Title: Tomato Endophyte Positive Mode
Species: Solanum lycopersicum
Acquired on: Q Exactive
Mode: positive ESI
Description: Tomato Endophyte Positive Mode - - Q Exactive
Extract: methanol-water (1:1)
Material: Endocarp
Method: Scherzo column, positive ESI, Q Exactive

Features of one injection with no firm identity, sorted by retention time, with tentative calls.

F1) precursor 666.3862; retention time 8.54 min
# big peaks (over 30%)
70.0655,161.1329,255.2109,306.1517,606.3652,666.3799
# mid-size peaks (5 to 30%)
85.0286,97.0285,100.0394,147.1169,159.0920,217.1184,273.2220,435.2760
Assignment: Precursor loses C2H4O2 to 606.3652. Fragments with one fitting formula: 161.1329 C12H17+, 159.0920 C10H11N2+, 147.1169 C11H15+, 100.0394 C4H6NO2+, 97.0285 C5H5O2+, 85.0286 C4H5O2+, 70.0655 C4H8N+. Commonly read as 159.0920 (tryptophan immonium), 70.0655 (proline immonium), though other structures fit. No formula scored well. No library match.

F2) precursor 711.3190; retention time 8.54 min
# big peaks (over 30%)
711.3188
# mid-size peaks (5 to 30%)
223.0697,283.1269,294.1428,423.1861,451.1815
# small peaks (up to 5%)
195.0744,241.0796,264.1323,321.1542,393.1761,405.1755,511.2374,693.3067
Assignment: C29H48N6NaO13+; most likely C29H48N6O13 as [M+Na]+. No structure assigned. This ion alone may not settle the call. (p = 0.86).
Fragment ions: 195.0744 C7H12N2NaO3+; 241.0796 C8H14N2NaO5+; 264.1323 C11H19N3NaO3+; 294.1428 C12H21N3NaO4+; 693.3067 C29H46N6NaO12+; 711.3188 precursor

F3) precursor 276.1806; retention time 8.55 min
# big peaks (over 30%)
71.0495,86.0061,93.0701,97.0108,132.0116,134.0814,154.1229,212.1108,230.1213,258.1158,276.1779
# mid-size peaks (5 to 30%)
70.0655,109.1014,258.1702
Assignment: Best ion formula, uncertain: C13H26NO5+. (p = 0.50).
Fragment ions: 70.0655 C4H8N+; 71.0495 C4H7O+; 93.0701 C7H9+; 109.1014 C8H13+; 134.0814 C5H12NO3+; 154.1229 C9H16NO+; 258.1702 C13H24NO4+; 276.1779 precursor

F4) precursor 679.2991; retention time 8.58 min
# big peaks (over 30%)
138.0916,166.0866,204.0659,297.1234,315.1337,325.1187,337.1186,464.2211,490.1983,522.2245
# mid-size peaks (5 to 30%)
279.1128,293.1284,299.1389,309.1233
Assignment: [M+H]+ of C35H42N4O10; best candidate, uncertain: Hv-NCC-1, COC(=O)C1C(=O)c2c([nH]c(Cc3[nH]c(C=O)c(C)c3CCO)c2C)C1c1[nH]c(CC2NC(=O)C(C(O)CO)=C2C)c(C)c1CCC(=O)O. Likely class: Tetrapyrroles and derivatives. (p = 0.58).
Fragment ions: 138.0916 C8H12NO+; 166.0866 C9H12NO2+; 204.0659 C11H10NO3+; 279.1128 C17H15N2O2+; 293.1284 C18H17N2O2+; 297.1234 C17H17N2O3+; 299.1389 C17H19N2O3+; 309.1233 C18H17N2O3+; 315.1337 C17H19N2O4+; 325.1187 C18H17N2O4+; 337.1186 C19H17N2O4+; 490.1983 C27H28N3O6+; 522.2245 C28H32N3O7+
Possible structures for C35H42N4O10 [M+H]+ (probability): Hv-NCC-1, COC(=O)C1C(=O)c2c([nH]c(Cc3[nH]c(C=O)c(C)c3CCO)c2C)C1c1[nH]c(CC2NC(=O)C(C(O)CO)=C2C)c(C)c1CCC(=O)O 0.58; none of these 0.42

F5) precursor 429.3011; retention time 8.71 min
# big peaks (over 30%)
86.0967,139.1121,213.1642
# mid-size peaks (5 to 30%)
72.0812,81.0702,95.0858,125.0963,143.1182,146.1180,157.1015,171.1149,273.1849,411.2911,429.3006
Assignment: Precursor loses H2O to 411.2911. Fragments with one fitting formula: 157.1015 C12H13+, 146.1180 C7H16NO2+, 143.1182 C7H15N2O+, 139.1121 C9H15O+, 125.0963 C8H13O+, 95.0858 C7H11+, 86.0967 C5H12N+, 81.0702 C6H9+, 72.0812 C4H10N+. Commonly read as 86.0967 (leucine or isoleucine immonium), though other structures fit. Formula candidates: C20H41N6O2S+, score 0.29. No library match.

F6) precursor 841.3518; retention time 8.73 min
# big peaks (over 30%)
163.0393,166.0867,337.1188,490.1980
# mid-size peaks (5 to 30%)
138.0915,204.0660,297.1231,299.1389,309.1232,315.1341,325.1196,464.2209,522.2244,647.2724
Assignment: Tentatively COC(=O)C1C(=O)c2c([nH]c(Cc3[nH]c(C=O)c(C)c3CCOC3OC(CO)C(O)C(O)C3O)c2C)C1c1[nH]c(CC2NC(=O)C(C(O)CO)=C2C)c(C)c1CCC(=O)O or a related isomer (C41H52N4O15, [M+H]+). (p = 0.54).
Fragment ions: 138.0915 C8H12NO+; 163.0393 C9H7O3+; 166.0867 C9H12NO2+; 204.0660 C11H10NO3+; 297.1231 C17H17N2O3+; 299.1389 C17H19N2O3+; 309.1232 C18H17N2O3+; 315.1341 C17H19N2O4+; 325.1196 C18H17N2O4+; 337.1188 C19H17N2O4+; 490.1980 C27H28N3O6+; 522.2244 C28H32N3O7+
Possible structures for C41H52N4O15 [M+H]+ (probability): COC(=O)C1C(=O)c2c([nH]c(Cc3[nH]c(C=O)c(C)c3CCOC3OC(CO)C(O)C(O)C3O)c2C)C1c1[nH]c(CC2NC(=O)C(C(O)CO)=C2C)c(C)c1CCC(=O)O 0.54; COC(=O)C1C(=O)c2c([nH]c(Cc3[nH]c(C=O)c(C)c3CCO)c2C)C1c1[nH]c(CC2NC(=O)C(C(O)CO)=C2C)c(C)c1CCC(=O)OC1OC(CO)C(O)C(O)C1O (in silico) 0.03; none of these 0.43

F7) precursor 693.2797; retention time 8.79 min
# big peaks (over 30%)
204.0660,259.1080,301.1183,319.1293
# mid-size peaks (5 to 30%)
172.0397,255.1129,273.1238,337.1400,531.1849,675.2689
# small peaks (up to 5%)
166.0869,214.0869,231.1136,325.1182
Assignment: C35H41N4O11+; most likely C35H40N4O11 as [M+H]+. No structure assigned. (p = 0.71).
Fragment ions: 172.0397 C10H6NO2+; 204.0660 C11H10NO3+; 214.0869 C13H12NO2+; 255.1129 C15H15N2O2+; 259.1080 C14H15N2O3+; 273.1238 C15H17N2O3+; 301.1183 C16H17N2O4+; 319.1293 C16H19N2O5+; 325.1182 C18H17N2O4+; 337.1400 C16H21N2O6+; 675.2689 C35H39N4O10+

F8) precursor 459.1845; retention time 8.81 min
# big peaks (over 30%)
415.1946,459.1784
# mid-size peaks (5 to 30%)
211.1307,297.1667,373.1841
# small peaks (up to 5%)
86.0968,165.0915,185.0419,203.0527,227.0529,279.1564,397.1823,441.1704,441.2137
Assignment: Precursor loses CO2 to 415.1946, C3H2O3 to 373.1841. Formula candidates: C19H32NaO11+, score 0.47. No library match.

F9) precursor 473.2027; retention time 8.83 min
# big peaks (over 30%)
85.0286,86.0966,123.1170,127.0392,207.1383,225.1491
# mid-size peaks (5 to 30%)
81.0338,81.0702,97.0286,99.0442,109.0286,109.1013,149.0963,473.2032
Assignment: Precursor loses C12H20O10 to 149.0963. Fragments with one fitting formula: 149.0963 C10H13O+, 127.0392 C6H7O3+, 123.1170 C9H15+, 109.1013 C8H13+, 109.0286 C6H5O2+, 99.0442 C5H7O2+, 97.0286 C5H5O2+, 86.0966 C5H12N+, 85.0286 C4H5O2+, 81.0702 C6H9+, 81.0338 C5H5O+. Commonly read as 86.0966 (leucine or isoleucine immonium), though other structures fit. Formula candidates: C23H29N4O7+, score 0.08. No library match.

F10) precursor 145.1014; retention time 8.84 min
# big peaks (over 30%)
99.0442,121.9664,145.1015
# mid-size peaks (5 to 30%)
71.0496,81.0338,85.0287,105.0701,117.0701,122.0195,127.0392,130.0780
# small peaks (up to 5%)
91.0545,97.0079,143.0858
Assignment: Best ion formula, uncertain: C11H13+. Some main peaks are unassigned, so the spectrum may be mixed.

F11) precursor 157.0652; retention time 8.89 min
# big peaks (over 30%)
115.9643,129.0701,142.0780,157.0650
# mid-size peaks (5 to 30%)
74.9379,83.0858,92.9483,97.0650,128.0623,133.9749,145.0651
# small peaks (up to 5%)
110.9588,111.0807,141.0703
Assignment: The ion is C11H9O+.

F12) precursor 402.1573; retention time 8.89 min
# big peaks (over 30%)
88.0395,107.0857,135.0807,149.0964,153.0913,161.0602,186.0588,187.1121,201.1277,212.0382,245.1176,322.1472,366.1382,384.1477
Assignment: C18H28NO7S+; most likely C18H27NO7S as [M+H]+. No structure assigned. (p = 0.81).
Fragment ions: 88.0395 C3H6NO2+; 107.0857 C8H11+; 135.0807 C9H11O+; 149.0964 C10H13O+; 153.0913 C9H13O2+; 161.0602 C10H9O2+; 186.0588 C8H12NO2S+; 187.1121 C13H15O+; 201.1277 C14H17O+; 212.0382 C9H10NO3S+; 245.1176 C15H17O3+; 322.1472 C17H24NO3S+; 366.1382 C18H24NO5S+; 384.1477 C18H26NO6S+

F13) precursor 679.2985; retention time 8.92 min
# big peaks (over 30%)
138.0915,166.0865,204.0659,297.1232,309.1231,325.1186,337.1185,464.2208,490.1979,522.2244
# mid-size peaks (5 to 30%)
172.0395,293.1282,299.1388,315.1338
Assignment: [M+H]+ of C35H42N4O10; best candidate, uncertain: Hv-NCC-1, COC(=O)C1C(=O)c2c([nH]c(Cc3[nH]c(C=O)c(C)c3CCO)c2C)C1c1[nH]c(CC2NC(=O)C(C(O)CO)=C2C)c(C)c1CCC(=O)O. (p = 0.58).
Fragment ions: 138.0915 C8H12NO+; 166.0865 C9H12NO2+; 172.0395 C10H6NO2+; 204.0659 C11H10NO3+; 293.1282 C18H17N2O2+; 297.1232 C17H17N2O3+; 299.1388 C17H19N2O3+; 309.1231 C18H17N2O3+; 315.1338 C17H19N2O4+; 325.1186 C18H17N2O4+; 337.1185 C19H17N2O4+; 490.1979 C27H28N3O6+; 522.2244 C28H32N3O7+
Possible structures for C35H42N4O10 [M+H]+ (probability): Hv-NCC-1, COC(=O)C1C(=O)c2c([nH]c(Cc3[nH]c(C=O)c(C)c3CCO)c2C)C1c1[nH]c(CC2NC(=O)C(C(O)CO)=C2C)c(C)c1CCC(=O)O 0.58; none of these 0.42

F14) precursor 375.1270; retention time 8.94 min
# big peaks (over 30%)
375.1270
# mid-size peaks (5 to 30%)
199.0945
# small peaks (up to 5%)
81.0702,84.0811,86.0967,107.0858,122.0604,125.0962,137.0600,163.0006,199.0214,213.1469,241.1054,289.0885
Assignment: Precursor loses C6H8O6 to 199.0945. Fragments with one fitting formula: 125.0962 C8H13O+, 122.0604 C7H8NO+, 107.0858 C8H11+, 86.0967 C5H12N+, 84.0811 C5H10N+, 81.0702 C6H9+. No formula scored well. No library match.

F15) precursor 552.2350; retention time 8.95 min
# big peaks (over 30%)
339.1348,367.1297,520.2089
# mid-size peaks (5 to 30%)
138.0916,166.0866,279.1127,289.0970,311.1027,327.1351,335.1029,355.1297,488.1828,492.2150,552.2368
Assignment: C29H34N3O8+; most likely C29H33N3O8 as [M+H]+. No structure assigned. (p = 0.76).
Fragment ions: 138.0916 C8H12NO+; 166.0866 C9H12NO2+; 279.1127 C17H15N2O2+; 289.0970 C18H13N2O2+; 311.1027 C17H15N2O4+; 327.1351 C18H19N2O4+; 335.1029 C19H15N2O4+; 339.1348 C19H19N2O4+; 355.1297 C19H19N2O5+; 367.1297 C20H19N2O5+; 488.1828 C27H26N3O6+; 520.2089 C28H30N3O7+; 552.2368 precursor

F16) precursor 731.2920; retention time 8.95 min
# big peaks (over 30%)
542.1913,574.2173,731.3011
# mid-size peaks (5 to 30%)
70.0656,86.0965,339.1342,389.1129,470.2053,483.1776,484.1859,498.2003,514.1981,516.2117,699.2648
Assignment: Precursor loses CH4O to 699.2648. Fragments with one fitting formula: 86.0965 C5H12N+, 70.0656 C4H8N+. No formula scored well. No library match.

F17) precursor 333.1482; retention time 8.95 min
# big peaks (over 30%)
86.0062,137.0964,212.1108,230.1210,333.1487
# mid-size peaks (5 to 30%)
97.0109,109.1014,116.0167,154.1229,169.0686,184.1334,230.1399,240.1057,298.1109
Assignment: C14H25N2O5S+; most likely C14H24N2O5S as [M+H]+. No structure assigned. Likely class: Carboxylic acids and derivatives. (p = 0.89).
Fragment ions: 86.0062 C3H4NS+; 97.0109 C5H5S+; 109.1014 C8H13+; 116.0167 C4H6NOS+; 137.0964 C9H13O+; 154.1229 C9H16NO+; 169.0686 C9H13OS+; 184.1334 C10H18NO2+; 212.1108 C11H18NOS+; 230.1210 C11H20NO2S+; 230.1399 C11H20NO4+; 240.1057 C12H18NO2S+; 298.1109 C14H20NO4S+; 333.1487 precursor
Possible structures for C14H24N2O5S [M+H]+ (probability): O=C(O)CCCCCCCC1NC(C(=O)NCC(=O)O)CS1 (in silico) 0.17; none of these 0.83

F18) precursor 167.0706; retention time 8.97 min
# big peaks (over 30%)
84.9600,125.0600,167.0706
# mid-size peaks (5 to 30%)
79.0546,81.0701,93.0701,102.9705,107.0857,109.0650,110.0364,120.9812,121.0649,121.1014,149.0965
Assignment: C9H11O3+; most likely C9H10O3 as [M+H]+. No structure assigned. (p = 0.81).
Fragment ions: 79.0546 C6H7+; 81.0701 C6H9+; 93.0701 C7H9+; 109.0650 C7H9O+; 110.0364 C6H6O2+•; 121.0649 C8H9O+; 125.0600 C7H9O2+; 167.0706 precursor
Possible structures for C9H10O3 [M+H]+ (probability): 3-phenyllactic acid, O=C(O)C(O)Cc1ccccc1 0.06; 3-[5-(hydroxymethyl)furan-2-yl]-2-methylprop-2-enal, CC(C=O)=Cc1ccc(CO)o1 0.04; none of these 0.90

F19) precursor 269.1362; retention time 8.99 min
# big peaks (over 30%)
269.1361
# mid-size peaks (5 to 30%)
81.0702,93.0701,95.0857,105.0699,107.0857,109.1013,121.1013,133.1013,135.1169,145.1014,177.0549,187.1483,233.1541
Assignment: Best ion formula, uncertain: C12H22NaO5+. This ion alone may not settle the call. (p = 0.78).
Fragment ions: 81.0702 C6H9+; 93.0701 C7H9+; 95.0857 C7H11+; 105.0699 C8H9+; 107.0857 C8H11+; 109.1013 C8H13+; 121.1013 C9H13+; 133.1013 C10H13+; 135.1169 C10H15+; 145.1014 C11H13+; 269.1361 precursor

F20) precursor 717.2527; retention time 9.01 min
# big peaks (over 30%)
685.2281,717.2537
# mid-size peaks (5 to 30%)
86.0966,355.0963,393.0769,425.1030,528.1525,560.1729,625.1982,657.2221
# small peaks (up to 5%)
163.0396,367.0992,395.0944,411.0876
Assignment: Best ion formula, uncertain: C35H42KN4O10+. This ion alone may not settle the call. (p = 0.66).
Fragment ions: 86.0966 C5H12N+; 163.0396 C9H7O3+; 528.1525 C27H27KN3O6+; 560.1729 C32H29KN2O5+•; 625.1982 C33H34KN2O8+; 657.2221 C34H38KN2O9+; 685.2281 C34H38KN4O9+; 717.2537 precursor

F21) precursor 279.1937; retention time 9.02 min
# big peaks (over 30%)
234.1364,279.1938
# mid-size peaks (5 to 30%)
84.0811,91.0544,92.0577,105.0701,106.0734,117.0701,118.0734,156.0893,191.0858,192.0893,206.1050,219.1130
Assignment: The ion is C20H24N+. What was isolated is the M+1 isotope of that ion.

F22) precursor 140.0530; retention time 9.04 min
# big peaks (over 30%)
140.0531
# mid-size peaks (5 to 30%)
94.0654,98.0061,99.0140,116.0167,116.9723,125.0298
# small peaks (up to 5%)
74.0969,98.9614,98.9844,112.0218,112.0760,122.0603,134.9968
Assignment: Best ion formula, uncertain: C7H10NS+.

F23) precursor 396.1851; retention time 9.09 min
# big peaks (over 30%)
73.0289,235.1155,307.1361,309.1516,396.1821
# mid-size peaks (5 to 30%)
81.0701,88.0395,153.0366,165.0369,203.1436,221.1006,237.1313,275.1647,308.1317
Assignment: Tentatively latrunculin B, CC1=CC(=O)OC2CC(CCC(C)C=CCC1)OC(O)(C1CSC(=O)N1)C2 or a related isomer (C20H29NO5S, [M+H]+). A better scan would help confirm this. (p = 0.52).
Fragment ions: 73.0289 C3H5O2+; 81.0701 C6H9+; 88.0395 C3H6NO2+; 153.0366 C8H9OS+; 165.0369 C9H9OS+; 203.1436 C14H19O+; 221.1006 C13H17OS+; 235.1155 C14H19OS+; 237.1313 C14H21OS+; 275.1647 C17H23O3+; 307.1361 C17H23O3S+; 308.1317 C16H22NO3S+; 309.1516 C17H25O3S+; 396.1821 precursor
Possible structures for C20H29NO5S [M+H]+ (probability): latrunculin B, CC1=CC(=O)OC2CC(CCC(C)C=CCC1)OC(O)(C1CSC(=O)N1)C2 0.28; none of these 0.72

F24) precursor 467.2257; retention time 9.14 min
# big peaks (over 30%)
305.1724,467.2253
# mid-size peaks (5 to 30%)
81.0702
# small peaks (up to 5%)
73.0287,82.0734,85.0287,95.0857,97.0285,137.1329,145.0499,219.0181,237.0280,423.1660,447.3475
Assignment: C22H36NaO9+; most likely C22H36O9 as [M+Na]+. No structure assigned. (p = 0.84).
Fragment ions: 73.0287 C3H5O2+; 81.0702 C6H9+; 85.0287 C4H5O2+; 95.0857 C7H11+; 97.0285 C5H5O2+; 137.1329 C10H17+; 305.1724 C16H26NaO4+; 467.2253 precursor

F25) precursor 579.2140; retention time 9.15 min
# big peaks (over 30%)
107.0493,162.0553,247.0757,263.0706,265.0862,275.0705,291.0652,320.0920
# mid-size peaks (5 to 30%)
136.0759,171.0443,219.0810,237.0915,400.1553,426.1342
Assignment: Fragments with one fitting formula: 136.0759 C8H10NO+, 107.0493 C7H7O+. Commonly read as 136.0759 (tyrosine immonium), though other structures fit. Formula candidates: C34H31N2O7+, score 0.47. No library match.

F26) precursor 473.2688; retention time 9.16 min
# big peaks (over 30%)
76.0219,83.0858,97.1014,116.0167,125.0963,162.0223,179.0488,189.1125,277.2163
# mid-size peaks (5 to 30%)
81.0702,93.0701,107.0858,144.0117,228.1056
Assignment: Formula candidates: C23H41N2O6S+, score 0.56. If C23H41N2O6S+: assigned ions: 277.2163 C18H29O2+, 228.1056 C11H18NO2S+, 189.1125 C9H17O4+, 162.0223 C5H8NO3S+, 144.0117 C5H6NO2S+, 125.0963 C8H13O+, 116.0167 C4H6NOS+, 107.0858 C8H11+, 97.1014 C7H13+, 93.0701 C7H9+, 83.0858 C6H11+, 81.0702 C6H9+, 76.0219 C2H6NS+. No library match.

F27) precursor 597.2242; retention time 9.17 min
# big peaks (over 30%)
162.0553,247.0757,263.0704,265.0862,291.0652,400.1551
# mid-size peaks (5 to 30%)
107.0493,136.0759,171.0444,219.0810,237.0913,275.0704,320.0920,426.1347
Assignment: Fragments with one fitting formula: 136.0759 C8H10NO+, 107.0493 C7H7O+. Commonly read as 136.0759 (tyrosine immonium), though other structures fit. Formula candidates: C34H33N2O8+, score 0.21. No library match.

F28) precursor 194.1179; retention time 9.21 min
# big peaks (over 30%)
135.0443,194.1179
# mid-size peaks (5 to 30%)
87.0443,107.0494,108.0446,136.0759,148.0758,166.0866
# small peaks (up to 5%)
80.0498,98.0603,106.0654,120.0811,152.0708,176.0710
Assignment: C11H16NO2+; most likely C11H15NO2 as [M+H]+. No structure assigned. (p = 0.85).
Fragment ions: 80.0498 C5H6N+; 87.0443 C4H7O2+; 98.0603 C5H8NO+; 107.0494 C7H7O+; 108.0446 C6H6NO+; 135.0443 C8H7O2+; 136.0759 C8H10NO+; 148.0758 C9H10NO+; 166.0866 C9H12NO2+; 194.1179 precursor
Possible structures (probability): isoproterenol, CC(C)NCC(O)c1ccc(O)c(O)c1 as [M+H-H2O]+ 0.05; 2-phenyl-2-(propylamino)acetic acid, CCCNC(C(=O)O)c1ccccc1 as [M+H]+ 0.05; 2-phenyl-2-(propan-2-ylamino)acetic acid, CC(C)NC(C(=O)O)c1ccccc1 as [M+H]+ 0.03; none of these 0.87

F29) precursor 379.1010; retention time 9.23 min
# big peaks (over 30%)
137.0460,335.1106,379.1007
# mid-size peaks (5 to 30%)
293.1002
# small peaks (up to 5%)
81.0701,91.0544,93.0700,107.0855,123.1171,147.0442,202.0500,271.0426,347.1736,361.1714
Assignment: Best ion formula, uncertain: C16H20NaO9+. A better scan would help confirm this.
